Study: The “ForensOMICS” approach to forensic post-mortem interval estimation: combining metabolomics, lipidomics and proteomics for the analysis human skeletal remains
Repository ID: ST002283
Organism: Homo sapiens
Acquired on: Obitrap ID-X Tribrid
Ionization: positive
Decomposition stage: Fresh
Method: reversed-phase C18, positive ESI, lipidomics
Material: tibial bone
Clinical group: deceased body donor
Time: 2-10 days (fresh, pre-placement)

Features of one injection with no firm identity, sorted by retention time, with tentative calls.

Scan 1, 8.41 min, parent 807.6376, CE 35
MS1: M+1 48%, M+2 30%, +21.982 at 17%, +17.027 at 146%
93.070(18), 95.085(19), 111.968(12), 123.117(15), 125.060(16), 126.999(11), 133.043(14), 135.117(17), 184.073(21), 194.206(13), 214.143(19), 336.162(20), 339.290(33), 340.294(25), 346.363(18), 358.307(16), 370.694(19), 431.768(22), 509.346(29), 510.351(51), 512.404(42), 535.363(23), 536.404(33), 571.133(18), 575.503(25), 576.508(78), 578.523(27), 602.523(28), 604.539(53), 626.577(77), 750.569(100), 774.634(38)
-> Composition C45H89N2NaO6P+; not identified further. This scan alone may not settle the call.

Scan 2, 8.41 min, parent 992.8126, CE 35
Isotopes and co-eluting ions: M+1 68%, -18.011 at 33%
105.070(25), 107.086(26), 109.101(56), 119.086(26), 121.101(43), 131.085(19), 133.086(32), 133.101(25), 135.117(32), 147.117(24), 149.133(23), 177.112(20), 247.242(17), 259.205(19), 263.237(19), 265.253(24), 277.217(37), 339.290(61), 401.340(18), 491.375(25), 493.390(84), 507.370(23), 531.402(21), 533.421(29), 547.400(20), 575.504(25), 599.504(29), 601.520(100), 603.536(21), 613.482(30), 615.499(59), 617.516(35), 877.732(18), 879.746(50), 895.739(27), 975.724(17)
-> By mass alone: 149.133 C11H17+, 147.117 C11H15+, 135.117 C10H15+, 133.101 C10H13+, 133.086 C6H13O3+, 131.085 C10H11+, 121.101 C9H13+, 119.086 C9H11+, 109.101 C8H13+, 107.086 C8H11+, 105.070 C8H9+. Possible markers: 133.086 (polyethylene glycol unit). Formula: undetermined. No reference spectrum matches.

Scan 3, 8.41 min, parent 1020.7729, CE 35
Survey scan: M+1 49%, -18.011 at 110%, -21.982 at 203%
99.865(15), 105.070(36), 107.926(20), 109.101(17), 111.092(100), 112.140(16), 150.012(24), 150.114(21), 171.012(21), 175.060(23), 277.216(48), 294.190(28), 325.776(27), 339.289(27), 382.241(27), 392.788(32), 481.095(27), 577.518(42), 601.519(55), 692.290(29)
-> By mass alone: 111.092 C6H11N2+, 109.101 C8H13+, 105.070 C8H9+. Formula: undetermined. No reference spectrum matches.

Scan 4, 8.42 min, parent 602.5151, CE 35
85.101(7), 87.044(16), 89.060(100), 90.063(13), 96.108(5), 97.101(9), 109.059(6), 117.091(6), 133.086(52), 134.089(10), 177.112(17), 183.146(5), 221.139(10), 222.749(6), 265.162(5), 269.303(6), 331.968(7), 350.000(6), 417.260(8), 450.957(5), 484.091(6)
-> By mass alone: 133.086 C6H13O3+, 117.091 C6H13O2+, 97.101 C7H13+, 89.060 C4H9O2+, 87.044 C4H7O2+, 85.101 C6H13+. Possible markers: 133.086 (polyethylene glycol unit), 89.060 (polyethylene glycol unit). Formula: undetermined. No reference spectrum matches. The spectrum may be mixed.

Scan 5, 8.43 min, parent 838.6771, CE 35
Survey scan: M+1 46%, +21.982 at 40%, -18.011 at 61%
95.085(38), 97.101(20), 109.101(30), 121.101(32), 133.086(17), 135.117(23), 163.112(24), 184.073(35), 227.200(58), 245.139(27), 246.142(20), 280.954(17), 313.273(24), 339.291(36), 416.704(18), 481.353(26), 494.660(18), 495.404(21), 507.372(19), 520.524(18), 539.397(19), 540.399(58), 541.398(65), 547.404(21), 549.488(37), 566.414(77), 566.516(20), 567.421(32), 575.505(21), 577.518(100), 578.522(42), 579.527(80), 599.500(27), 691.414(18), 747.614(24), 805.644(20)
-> Mass differences fit C3H9NO2 to 747.614. By mass alone: 163.112 C11H15O+, 135.117 C10H15+, 133.086 C6H13O3+, 121.101 C9H13+, 109.101 C8H13+, 97.101 C7H13+, 95.085 C7H11+. Possible markers: 133.086 (polyethylene glycol unit). Formula: undetermined. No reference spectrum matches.

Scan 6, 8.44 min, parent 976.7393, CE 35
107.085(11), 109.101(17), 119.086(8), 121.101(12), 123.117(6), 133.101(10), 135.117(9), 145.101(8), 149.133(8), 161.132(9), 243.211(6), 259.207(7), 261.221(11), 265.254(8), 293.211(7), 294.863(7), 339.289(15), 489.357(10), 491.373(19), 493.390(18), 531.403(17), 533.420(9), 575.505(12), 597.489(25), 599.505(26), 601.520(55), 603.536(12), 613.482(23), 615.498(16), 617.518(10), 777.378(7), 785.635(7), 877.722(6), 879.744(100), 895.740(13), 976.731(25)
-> By mass alone: 161.132 C12H17+, 149.133 C11H17+, 145.101 C11H13+, 135.117 C10H15+, 133.101 C10H13+, 123.117 C9H15+, 121.101 C9H13+, 119.086 C9H11+, 109.101 C8H13+, 107.085 C8H11+. Formula: undetermined. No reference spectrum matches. The spectrum may be mixed.

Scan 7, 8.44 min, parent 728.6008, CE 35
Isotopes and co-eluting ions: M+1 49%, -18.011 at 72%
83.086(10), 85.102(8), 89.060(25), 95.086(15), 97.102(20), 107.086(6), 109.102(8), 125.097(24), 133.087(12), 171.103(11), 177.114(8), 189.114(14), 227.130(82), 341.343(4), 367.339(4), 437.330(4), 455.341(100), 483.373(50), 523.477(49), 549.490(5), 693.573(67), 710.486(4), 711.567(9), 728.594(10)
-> By mass alone: 107.086 C8H11+, 85.102 C6H13+, 83.086 C6H11+. Formula: undetermined. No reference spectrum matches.

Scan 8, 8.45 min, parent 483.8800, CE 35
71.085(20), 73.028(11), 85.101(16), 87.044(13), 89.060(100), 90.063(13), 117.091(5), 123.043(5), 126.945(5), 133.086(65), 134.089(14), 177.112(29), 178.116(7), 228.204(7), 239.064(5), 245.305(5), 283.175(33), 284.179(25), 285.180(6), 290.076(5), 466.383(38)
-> By mass alone: 133.086 C6H13O3+, 117.091 C6H13O2+, 89.060 C4H9O2+, 87.044 C4H7O2+, 85.101 C6H13+, 73.028 C3H5O2+, 71.085 C5H11+. Possible markers: 133.086 (polyethylene glycol unit), 89.060 (polyethylene glycol unit). Formula: undetermined. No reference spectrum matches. The spectrum may be mixed.

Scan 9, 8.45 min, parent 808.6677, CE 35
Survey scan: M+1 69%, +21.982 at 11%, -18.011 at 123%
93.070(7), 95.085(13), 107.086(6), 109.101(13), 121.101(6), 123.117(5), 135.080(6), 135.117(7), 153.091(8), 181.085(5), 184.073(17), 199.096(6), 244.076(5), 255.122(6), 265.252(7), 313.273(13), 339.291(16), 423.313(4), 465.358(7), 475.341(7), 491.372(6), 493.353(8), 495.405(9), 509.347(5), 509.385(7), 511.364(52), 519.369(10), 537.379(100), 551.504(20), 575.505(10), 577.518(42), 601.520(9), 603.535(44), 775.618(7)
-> Tentative composition C48H90NO8+.
Assigned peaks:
- 93.070 = C7H9+
- 95.085 = C7H11+
- 107.086 = C8H11+
- 109.101 = C8H13+
- 121.101 = C9H13+
- 123.117 = C9H15+
- 135.080 = C9H11O+
- 135.117 = C10H15+
- 153.091 = C9H13O2+
- 181.085 = C10H13O3+
- 184.073 = C9H12O4+•
- 199.096 = C10H15O4+
- 255.122 = C13H19O5+
- 265.252 = C18H33O+
- 313.273 = C19H37O3+
- 339.291 = C24H37N+•
- 465.358 = C28H49O5+
- 491.372 = C30H51O5+
- 493.353 = C29H49O6+
- 495.405 = C30H55O5+
- 509.347 = C29H49O7+
- 511.364 = C29H51O7+
- 537.379 = C31H53O7+
- 551.504 = C35H67O4+
- 575.505 = C37H67O4+
- 577.518 = C37H69O4+
- 601.520 = C39H69O4+
- 603.535 = C39H71O4+

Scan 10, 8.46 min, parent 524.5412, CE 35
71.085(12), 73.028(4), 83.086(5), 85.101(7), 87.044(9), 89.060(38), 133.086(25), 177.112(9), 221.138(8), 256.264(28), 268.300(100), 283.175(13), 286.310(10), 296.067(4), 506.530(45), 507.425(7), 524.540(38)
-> C34H70NO2+; most likely C34H69NO2 as [M+H]+. No structure assigned. This scan alone may not settle the call. Estimated probability 0.92. The spectrum may be mixed.
Structure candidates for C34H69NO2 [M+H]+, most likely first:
- N-[(2S,3R)-3-hydroxyoctadecan-2-yl]hexadecanamide, CCCCCCCCCCCCCCCC(=O)NC(C)C(O)CCCCCCCCCCCCCCC, p=0.30
- other, p=0.70
Assigned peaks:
- 71.085 = C5H11+
- 73.028 = C3H5O2+
- 83.086 = C6H11+
- 85.101 = C6H13+
- 87.044 = C4H7O2+
- 256.264 = C16H34NO+
- 268.300 = C18H38N+
- 286.310 = C18H40NO+
- 506.530 = C34H68NO+
- 524.540 = C34H70NO2+ (precursor)

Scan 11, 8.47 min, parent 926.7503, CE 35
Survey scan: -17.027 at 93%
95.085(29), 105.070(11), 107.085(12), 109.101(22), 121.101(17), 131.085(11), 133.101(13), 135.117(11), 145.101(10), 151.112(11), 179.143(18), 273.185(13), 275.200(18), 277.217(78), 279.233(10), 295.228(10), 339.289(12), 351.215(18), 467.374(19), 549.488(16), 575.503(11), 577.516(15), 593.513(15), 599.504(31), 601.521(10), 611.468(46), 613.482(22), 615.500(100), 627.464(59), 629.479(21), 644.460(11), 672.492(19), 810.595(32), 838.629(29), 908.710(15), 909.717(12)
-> By mass alone: 151.112 C10H15O+, 145.101 C11H13+, 135.117 C10H15+, 133.101 C10H13+, 131.085 C10H11+, 121.101 C9H13+, 109.101 C8H13+, 107.085 C8H11+, 105.070 C8H9+, 95.085 C7H11+. Formula: undetermined. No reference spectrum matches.

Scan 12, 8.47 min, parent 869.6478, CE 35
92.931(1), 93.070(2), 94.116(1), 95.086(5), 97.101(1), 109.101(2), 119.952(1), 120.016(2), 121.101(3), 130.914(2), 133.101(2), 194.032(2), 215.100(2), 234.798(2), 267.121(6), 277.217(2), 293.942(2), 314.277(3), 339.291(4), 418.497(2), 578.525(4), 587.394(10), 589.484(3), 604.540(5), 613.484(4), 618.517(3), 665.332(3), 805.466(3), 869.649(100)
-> C51H90NaO9+; most likely C51H90O9 as [M+Na]+. No structure assigned. This scan alone may not settle the call. Estimated probability 0.79. The spectrum may be mixed.
Assigned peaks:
- 93.070 = C7H9+
- 95.086 = C7H11+
- 97.101 = C7H13+
- 109.101 = C8H13+
- 121.101 = C9H13+
- 133.101 = C10H13+
- 267.121 = C12H20NaO5+
- 277.217 = C18H29O2+
- 587.394 = C35H55O7+
- 589.484 = C37H65O5+
- 613.484 = C39H65O5+
- 869.649 = C51H90NaO9+ (precursor)

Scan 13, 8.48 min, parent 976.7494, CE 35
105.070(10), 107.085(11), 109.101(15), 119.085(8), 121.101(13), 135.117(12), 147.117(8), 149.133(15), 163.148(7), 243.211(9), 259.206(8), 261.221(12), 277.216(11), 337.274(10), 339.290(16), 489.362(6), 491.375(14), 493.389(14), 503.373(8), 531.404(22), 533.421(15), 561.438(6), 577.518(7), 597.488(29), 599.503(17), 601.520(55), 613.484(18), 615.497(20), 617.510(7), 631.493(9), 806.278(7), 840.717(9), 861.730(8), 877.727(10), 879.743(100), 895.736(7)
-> By mass alone: 163.148 C12H19+, 149.133 C11H17+, 147.117 C11H15+, 135.117 C10H15+, 121.101 C9H13+, 119.085 C9H11+, 109.101 C8H13+, 107.085 C8H11+, 105.070 C8H9+. Formula: undetermined. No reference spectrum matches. The spectrum may be mixed.

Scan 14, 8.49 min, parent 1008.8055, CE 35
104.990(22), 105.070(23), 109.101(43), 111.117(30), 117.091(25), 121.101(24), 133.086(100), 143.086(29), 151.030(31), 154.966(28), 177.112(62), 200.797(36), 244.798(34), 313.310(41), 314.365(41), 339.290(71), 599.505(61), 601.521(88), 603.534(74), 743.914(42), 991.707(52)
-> By mass alone: 143.086 C11H11+, 133.086 C6H13O3+, 121.101 C9H13+, 117.091 C6H13O2+, 111.117 C8H15+, 109.101 C8H13+, 105.070 C8H9+. Possible markers: 133.086 (polyethylene glycol unit). Formula: undetermined. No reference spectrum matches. The spectrum may be mixed.

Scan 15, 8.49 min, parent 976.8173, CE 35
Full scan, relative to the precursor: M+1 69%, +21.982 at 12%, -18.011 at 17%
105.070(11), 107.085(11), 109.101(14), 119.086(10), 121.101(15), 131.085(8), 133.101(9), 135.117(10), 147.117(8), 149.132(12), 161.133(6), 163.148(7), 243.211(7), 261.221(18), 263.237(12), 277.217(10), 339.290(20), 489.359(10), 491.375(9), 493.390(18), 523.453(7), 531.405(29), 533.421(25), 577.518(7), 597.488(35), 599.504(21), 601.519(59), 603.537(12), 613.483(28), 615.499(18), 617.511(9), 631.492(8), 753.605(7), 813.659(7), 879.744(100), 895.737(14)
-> Tentative composition C59H110NO9+.
Assigned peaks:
- 105.070 = C8H9+
- 107.085 = C8H11+
- 109.101 = C8H13+
- 119.086 = C9H11+
- 121.101 = C9H13+
- 131.085 = C10H11+
- 133.101 = C10H13+
- 135.117 = C10H15+
- 147.117 = C11H15+
- 149.132 = C11H17+
- 161.133 = C12H17+
- 163.148 = C12H19+
- 243.211 = C18H27+
- 261.221 = C18H29O+
- 263.237 = C18H31O+
- 277.217 = C18H29O2+
- 339.290 = C21H39O3+
- 489.359 = C30H49O5+
- 493.390 = C30H53O5+
- 577.518 = C37H69O4+
- 599.504 = C39H67O4+
- 601.519 = C39H69O4+
- 603.537 = C39H71O4+
- 615.499 = C39H67O5+
- 617.511 = C39H69O5+
- 631.492 = C39H67O6+
- 879.744 = C57H99O6+
- 895.737 = C57H99O7+

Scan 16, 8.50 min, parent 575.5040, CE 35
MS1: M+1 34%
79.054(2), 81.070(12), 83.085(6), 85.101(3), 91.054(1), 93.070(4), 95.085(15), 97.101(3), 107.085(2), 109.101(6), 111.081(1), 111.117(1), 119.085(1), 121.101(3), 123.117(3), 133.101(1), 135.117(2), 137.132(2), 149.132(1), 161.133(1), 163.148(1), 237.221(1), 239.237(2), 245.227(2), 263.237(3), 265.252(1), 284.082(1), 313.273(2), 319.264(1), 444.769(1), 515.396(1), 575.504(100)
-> Composition C37H67O4+; not identified further. Likely class: Glycerolipids. This scan alone may not settle the call. Estimated probability 0.97.
Assigned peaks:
- 79.054 = C6H7+
- 81.070 = C6H9+
- 83.085 = C6H11+
- 85.101 = C6H13+
- 91.054 = C7H7+
- 93.070 = C7H9+
- 95.085 = C7H11+
- 97.101 = C7H13+
- 107.085 = C8H11+
- 109.101 = C8H13+
- 111.081 = C7H11O+
- 111.117 = C8H15+
- 119.085 = C9H11+
- 121.101 = C9H13+
- 123.117 = C9H15+
- 133.101 = C10H13+
- 135.117 = C10H15+
- 137.132 = C10H17+
- 149.132 = C11H17+
- 161.133 = C12H17+
- 163.148 = C12H19+
- 237.221 = C16H29O+
- 239.237 = C16H31O+
- 245.227 = C18H29+
- 263.237 = C18H31O+
- 265.252 = C18H33O+
- 313.273 = C19H37O3+
- 319.264 = C21H35O2+
- 575.504 = C37H67O4+ (precursor)
